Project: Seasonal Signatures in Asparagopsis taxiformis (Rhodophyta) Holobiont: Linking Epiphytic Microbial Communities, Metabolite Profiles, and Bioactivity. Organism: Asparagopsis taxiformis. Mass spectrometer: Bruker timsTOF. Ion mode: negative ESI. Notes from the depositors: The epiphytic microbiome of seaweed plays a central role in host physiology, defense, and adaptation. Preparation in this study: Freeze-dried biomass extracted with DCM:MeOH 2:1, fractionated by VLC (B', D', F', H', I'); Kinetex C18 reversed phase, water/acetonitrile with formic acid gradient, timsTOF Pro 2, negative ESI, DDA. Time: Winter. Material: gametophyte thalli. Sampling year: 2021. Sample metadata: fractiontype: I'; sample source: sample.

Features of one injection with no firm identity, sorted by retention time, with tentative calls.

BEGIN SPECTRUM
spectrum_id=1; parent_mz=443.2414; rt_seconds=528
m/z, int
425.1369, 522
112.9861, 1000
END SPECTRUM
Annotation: Tentative composition C20H40ClO8-. This ion alone may not settle the call. Much of the strong signal is not assigned to this ion.

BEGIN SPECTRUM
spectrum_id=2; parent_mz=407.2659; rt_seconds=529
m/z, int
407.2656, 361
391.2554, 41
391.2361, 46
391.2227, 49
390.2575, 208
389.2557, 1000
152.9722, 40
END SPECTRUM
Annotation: Tentative composition C20H39O8-. This scan alone may not settle the call.
Peak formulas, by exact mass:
  389.2557 C20H37O7- loss of H2O
  407.2656 C20H39O8- (precursor)

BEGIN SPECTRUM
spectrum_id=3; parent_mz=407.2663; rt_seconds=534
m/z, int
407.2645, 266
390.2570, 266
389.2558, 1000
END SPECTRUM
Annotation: Tentative composition C20H39O8-. This scan alone may not settle the call.
Peak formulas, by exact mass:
  389.2558 C20H37O7- loss of H2O
  407.2645 C20H39O8- (precursor)

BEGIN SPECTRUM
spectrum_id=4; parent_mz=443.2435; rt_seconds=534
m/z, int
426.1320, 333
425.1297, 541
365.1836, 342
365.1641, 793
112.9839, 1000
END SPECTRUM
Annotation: The ion is C26H35O6-. This scan alone may not settle the call. Much of the strong signal is not assigned to this ion.

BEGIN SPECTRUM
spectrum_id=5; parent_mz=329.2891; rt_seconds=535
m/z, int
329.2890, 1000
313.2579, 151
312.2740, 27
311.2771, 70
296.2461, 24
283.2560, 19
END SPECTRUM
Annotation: Tentative composition C20H41OS-. This scan alone may not settle the call.
Peak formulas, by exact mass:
  311.2771 C20H39S- loss of H2O
  313.2579 C19H37OS- loss of CH4
  329.2890 C20H41OS- (precursor)

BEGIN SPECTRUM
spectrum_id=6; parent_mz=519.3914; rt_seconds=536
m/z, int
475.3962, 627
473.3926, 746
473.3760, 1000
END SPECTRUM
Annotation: The ion is C28H55O8-. This scan alone may not settle the call.

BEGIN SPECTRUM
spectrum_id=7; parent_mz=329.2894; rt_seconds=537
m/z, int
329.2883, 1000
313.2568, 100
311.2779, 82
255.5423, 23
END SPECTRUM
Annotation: Tentative composition C20H41OS-. This scan alone may not settle the call.
Peak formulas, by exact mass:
  311.2779 C20H39S- loss of H2O
  313.2568 C19H37OS- loss of CH4
  329.2883 C20H41OS- (precursor)

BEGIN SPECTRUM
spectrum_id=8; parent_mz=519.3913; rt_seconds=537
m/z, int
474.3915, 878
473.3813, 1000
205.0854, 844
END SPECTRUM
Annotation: The ion is C28H55O8-. This scan alone may not settle the call.
